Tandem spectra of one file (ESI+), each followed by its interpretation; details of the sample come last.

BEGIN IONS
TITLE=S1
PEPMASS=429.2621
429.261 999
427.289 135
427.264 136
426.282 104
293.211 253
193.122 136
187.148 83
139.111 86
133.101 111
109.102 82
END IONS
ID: Tentative composition C24H38NaO5+. This scan alone may not settle the call. Confidence 0.65. RT 4.4 min.
Peaks: m/z 429.261 precursor; m/z 293.211 C18H29O3+; m/z 193.122 C12H17O2+; m/z 187.148 C14H19+; m/z 133.101 C10H13+; m/z 109.102 C8H13+

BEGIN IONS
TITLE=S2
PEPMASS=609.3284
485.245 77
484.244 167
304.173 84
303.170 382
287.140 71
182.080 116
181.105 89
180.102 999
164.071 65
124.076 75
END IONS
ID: C33H45N4O7+; most likely C33H44N4O7 as [M+H]+. No structure assigned. Likely class: Tetrapyrroles and derivatives. Confidence 0.86. RT 4.5 min.
Structure candidates for C33H44N4O7 [M+H]+, most likely first: CCC1=C(C)C(Cc2[nH]c(Cc3[nH]c(CC4NC(=O)C(C)=C4CCO)c(C)c3CCC(=O)O)c(CCC(=O)O)c2C)NC1=O 30%; CC=C1C(=O)NC(Cc2[nH]c(Cc3[nH]c(=CC4NC(=O)C(C)C4CC)c(=CO)c3CCC(=O)O)c(CCC(=O)O)c2C)C1C 4%; CCC1C(=O)NC(Cc2[nH]c(Cc3[nH]c(C=C4NC(=O)C(C)C4CC)c(C)c3CCC(=O)O)c(CCC(=O)O)c2C)C1=CO 4%; none of these 62%
Peaks: m/z 484.244 C26H34N3O6+; m/z 303.170 C17H23N2O3+; m/z 287.140 C16H19N2O3+; m/z 182.080 C9H12NO3+; m/z 180.102 C10H14NO2+; m/z 164.071 C9H10NO2+; m/z 124.076 C7H10NO+

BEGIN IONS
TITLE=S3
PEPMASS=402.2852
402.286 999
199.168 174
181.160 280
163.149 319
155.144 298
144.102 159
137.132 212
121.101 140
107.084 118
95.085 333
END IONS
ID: C21H40NO6+; most likely C21H39NO6 as [M+H]+. No structure assigned. Confidence 0.87. RT 4.5 min.
Peaks: m/z 402.286 precursor; m/z 163.149 C12H19+; m/z 144.102 C7H14NO2+; m/z 137.132 C10H17+; m/z 121.101 C9H13+; m/z 95.085 C7H11+

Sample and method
Source: Acinonyx jubatus
Mass spectrometer: maXis
Preparation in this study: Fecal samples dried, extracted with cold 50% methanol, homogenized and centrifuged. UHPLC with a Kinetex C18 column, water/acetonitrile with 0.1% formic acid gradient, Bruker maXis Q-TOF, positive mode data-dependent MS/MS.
Treatment: beef-only diet
Material: feces
Method: C18 UHPLC, maXis Q-TOF, positive mode
Extract: 50% methanol
Data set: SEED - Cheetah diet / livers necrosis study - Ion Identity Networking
